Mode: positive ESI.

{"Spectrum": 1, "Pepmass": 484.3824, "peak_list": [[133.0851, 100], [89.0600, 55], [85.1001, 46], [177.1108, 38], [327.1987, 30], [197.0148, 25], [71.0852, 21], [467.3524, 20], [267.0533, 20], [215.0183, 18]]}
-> Tentatively CCCCCCCCCCOCCOCCOCCOCCOCCOCCOCCO or a related isomer (C24H50O8, [M+NH4]+). Likely class: Organooxygen compounds. tR 384 s.
Chance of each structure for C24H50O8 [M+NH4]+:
  63% CCCCCCCCCCOCCOCCOCCOCCOCCOCCOCCO
  37% none of these

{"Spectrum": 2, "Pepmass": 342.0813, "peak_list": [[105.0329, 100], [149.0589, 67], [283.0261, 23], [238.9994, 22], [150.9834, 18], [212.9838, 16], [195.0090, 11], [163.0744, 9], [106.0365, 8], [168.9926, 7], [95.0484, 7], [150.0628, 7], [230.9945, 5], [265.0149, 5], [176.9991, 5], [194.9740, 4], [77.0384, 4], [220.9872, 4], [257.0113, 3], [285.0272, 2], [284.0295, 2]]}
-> Reads as calcium adduct ion (CaC17H19N2OCl+). tR 361 s.

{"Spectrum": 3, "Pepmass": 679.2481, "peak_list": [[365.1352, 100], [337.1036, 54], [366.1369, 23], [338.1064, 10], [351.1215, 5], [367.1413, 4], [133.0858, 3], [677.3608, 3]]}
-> Likely formula C19H20O5 ([2M+Na]+, ion C38H40NaO10+). This ion alone may not settle the call. tR 386 s.

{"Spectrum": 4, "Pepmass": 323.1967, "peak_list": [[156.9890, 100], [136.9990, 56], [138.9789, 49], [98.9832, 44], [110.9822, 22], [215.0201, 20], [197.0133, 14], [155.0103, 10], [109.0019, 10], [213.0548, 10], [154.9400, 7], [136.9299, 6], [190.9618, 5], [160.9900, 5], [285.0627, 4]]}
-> Tentative composition C15H32O5P+. This scan alone may not settle the call. Some main peaks are unassigned, so the spectrum may be mixed. tR 392 s.

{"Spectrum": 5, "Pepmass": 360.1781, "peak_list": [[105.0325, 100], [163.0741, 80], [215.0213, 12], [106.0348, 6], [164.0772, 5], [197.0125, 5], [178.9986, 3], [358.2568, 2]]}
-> [M+NH4]+ of C20H22O5; best candidate, uncertain: Di(propylene glycol) dibenzoate, CC(COCC(C)OC(=O)c1ccccc1)OC(=O)c1ccccc1. Likely class: Benzene and substituted derivatives. tR 399 s.
Chance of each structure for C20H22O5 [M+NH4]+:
  62% Di(propylene glycol) dibenzoate, CC(COCC(C)OC(=O)c1ccccc1)OC(=O)c1ccccc1
  14% 2-(2-benzoyloxypropoxy)propyl benzoate, CC(COC(=O)c1ccccc1)OCC(C)OC(=O)c1ccccc1
  6% 2-(1-benzoyloxypropan-2-yloxy)propyl benzoate, CC(COC(=O)c1ccccc1)OC(C)COC(=O)c1ccccc1
  4% 3-(3-benzoyloxypropoxy)propyl benzoate, O=C(OCCCOCCCOC(=O)c1ccccc1)c1ccccc1
  14% none of these

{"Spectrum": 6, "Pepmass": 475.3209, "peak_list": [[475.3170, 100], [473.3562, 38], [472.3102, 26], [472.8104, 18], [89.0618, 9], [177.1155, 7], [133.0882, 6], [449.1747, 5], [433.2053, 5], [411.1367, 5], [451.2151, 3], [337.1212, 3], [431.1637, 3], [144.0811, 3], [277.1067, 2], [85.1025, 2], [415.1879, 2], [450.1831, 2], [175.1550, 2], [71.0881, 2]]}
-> Tentative composition C27H43N2O5+. The call may need more than this one scan. tR 433 s.

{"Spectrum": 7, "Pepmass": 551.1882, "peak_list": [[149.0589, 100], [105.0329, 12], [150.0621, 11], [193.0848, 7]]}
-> Ion formula C30H31O10+; adduct and structure open. Likely class: Benzene and substituted derivatives. This scan alone may not settle the call. tR 402 s.

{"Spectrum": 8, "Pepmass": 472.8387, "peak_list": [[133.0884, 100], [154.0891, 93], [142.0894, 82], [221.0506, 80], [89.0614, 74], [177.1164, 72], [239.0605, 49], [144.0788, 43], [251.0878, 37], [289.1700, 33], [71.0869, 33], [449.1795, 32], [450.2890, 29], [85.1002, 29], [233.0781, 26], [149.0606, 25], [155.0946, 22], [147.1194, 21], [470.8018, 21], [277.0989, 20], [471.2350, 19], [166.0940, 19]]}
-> By mass alone: 89.0614 C4H9O2+, 85.1002 C6H13+, 71.0869 C5H11+. tR 435 s.

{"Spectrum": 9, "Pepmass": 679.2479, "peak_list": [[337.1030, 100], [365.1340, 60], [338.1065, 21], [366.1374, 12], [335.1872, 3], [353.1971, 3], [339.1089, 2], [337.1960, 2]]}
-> Tentative composition C38H40NaO10+. This ion alone may not settle the call. tR 395 s.

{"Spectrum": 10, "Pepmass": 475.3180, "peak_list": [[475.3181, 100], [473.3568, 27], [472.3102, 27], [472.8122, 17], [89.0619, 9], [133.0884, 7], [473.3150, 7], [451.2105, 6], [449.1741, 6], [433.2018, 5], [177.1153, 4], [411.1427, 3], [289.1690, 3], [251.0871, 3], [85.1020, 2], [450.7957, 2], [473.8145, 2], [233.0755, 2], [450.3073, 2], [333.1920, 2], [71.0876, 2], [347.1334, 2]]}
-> Tentative composition C27H43N2O5+. The call may need more than this one scan. tR 434 s.

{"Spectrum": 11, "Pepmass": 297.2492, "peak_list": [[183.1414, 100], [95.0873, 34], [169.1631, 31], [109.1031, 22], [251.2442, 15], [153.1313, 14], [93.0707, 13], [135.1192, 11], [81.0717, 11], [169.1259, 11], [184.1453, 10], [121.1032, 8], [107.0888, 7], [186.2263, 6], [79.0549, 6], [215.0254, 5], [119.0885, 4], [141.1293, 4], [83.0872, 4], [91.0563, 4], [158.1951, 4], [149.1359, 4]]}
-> Mass differences fit CH2O2 to 251.2442. By mass alone: 95.0873 C7H11+, 93.0707 C7H9+, 81.0717 C6H9+, 79.0549 C6H7+. tR 426 s.

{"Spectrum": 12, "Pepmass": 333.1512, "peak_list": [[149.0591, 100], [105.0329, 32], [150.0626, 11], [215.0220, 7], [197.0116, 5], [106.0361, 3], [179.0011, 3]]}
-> Likely Diethylene glycol dibenzoate, O=C(OCCOCCOC(=O)c1ccccc1)c1ccccc1 (C18H18O5, [M+NH4]+). The selected precursor is its M+1 isotope peak. tR 362 s.

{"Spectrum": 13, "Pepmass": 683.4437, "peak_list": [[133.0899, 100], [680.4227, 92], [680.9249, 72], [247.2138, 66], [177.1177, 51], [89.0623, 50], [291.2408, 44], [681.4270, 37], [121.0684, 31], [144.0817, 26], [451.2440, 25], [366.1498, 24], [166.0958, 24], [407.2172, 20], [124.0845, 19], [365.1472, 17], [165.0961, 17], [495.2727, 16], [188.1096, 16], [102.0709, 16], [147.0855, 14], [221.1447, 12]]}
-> Tentative composition C35H64NaO11+. This scan alone may not settle the call. tR 419 s.

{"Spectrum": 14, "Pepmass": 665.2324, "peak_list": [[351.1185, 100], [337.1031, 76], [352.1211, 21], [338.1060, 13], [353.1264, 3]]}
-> Tentative formulas, best first: C28H41O18+ 0.25. tR 383 s.

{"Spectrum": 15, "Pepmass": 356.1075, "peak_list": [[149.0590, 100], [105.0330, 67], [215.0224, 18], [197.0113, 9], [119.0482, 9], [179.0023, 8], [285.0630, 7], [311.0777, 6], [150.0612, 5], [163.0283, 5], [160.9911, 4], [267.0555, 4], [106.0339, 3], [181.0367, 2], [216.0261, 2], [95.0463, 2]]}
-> Tentative formulas, best first: C15H19FN3O4S+ 0.46. tR 366 s.

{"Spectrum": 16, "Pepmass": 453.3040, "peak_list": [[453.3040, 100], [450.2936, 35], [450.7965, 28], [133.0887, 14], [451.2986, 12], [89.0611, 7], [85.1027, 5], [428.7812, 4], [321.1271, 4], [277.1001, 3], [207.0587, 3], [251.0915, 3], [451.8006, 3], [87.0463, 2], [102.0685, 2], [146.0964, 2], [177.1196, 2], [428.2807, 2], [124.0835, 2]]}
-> By mass alone: 89.0611 C4H9O2+, 85.1027 C6H13+. tR 435 s.

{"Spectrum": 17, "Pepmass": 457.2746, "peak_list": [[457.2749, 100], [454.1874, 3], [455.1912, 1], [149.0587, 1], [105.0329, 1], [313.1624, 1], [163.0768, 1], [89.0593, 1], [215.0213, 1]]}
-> Likely formula C22H42O8 ([M+Na]+, ion C22H42NaO8+). tR 402 s.

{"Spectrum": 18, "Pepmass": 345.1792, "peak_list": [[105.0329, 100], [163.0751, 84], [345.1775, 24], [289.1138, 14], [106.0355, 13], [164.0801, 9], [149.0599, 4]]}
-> Likely formula C15H31O5P ([M+Na]+, ion C15H31NaO5P+). Likely class: Organic phosphonic acids and derivatives. This scan alone may not settle the call. tR 390 s.
Chance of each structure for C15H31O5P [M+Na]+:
  33% butyl 3-dibutoxyphosphorylpropanoate, CCCCOC(=O)CCP(=O)(OCCCC)OCCCC
  5% butyl 2-dibutoxyphosphorylpropanoate, CCCCOC(=O)C(C)P(=O)(OCCCC)OCCCC
  62% none of these

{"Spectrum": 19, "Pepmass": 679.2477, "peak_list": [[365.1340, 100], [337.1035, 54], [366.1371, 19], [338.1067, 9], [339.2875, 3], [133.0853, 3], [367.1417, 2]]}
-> Tentative composition C38H40NaO10+. This ion alone may not settle the call. tR 388 s.

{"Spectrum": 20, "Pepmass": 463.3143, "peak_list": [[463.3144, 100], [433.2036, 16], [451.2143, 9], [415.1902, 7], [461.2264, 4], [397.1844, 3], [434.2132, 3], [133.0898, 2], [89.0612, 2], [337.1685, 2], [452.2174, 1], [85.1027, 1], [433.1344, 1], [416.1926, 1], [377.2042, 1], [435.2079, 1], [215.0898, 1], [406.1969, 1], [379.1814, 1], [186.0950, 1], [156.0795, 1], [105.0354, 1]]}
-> Tentative composition C24H44N2NaO5+. This ion alone may not settle the call. tR 432 s.

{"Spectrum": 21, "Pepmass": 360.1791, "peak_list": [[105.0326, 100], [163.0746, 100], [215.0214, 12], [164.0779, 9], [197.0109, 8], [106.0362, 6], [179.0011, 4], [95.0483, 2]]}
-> [M+NH4]+ of C20H22O5; best candidate, uncertain: Di(propylene glycol) dibenzoate, CC(COCC(C)OC(=O)c1ccccc1)OC(=O)c1ccccc1. Likely class: Benzene and substituted derivatives. tR 405 s.
Chance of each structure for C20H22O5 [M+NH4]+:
  62% Di(propylene glycol) dibenzoate, CC(COCC(C)OC(=O)c1ccccc1)OC(=O)c1ccccc1
  14% 2-(2-benzoyloxypropoxy)propyl benzoate, CC(COC(=O)c1ccccc1)OCC(C)OC(=O)c1ccccc1
  6% 2-(1-benzoyloxypropan-2-yloxy)propyl benzoate, CC(COC(=O)c1ccccc1)OC(C)COC(=O)c1ccccc1
  4% 3-(3-benzoyloxypropoxy)propyl benzoate, O=C(OCCCOCCCOC(=O)c1ccccc1)c1ccccc1
  14% none of these

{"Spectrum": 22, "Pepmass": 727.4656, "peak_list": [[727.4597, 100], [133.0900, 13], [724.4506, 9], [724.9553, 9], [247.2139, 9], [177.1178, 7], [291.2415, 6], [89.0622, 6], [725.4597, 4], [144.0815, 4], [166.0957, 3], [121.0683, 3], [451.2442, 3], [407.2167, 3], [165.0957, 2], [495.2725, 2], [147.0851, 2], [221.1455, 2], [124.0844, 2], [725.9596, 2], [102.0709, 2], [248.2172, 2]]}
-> Tentative composition C37H68NaO12+. This ion alone may not settle the call. tR 418 s.

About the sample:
Source: Homo sapiens
MS platform: maXis
Preparation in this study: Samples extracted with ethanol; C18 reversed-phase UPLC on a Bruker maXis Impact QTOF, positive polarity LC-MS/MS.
Method: C18 RP-UPLC maXis Impact positive mode
Clinical group: healthy late preterm infant
Material: oral cavity swab
Keywords: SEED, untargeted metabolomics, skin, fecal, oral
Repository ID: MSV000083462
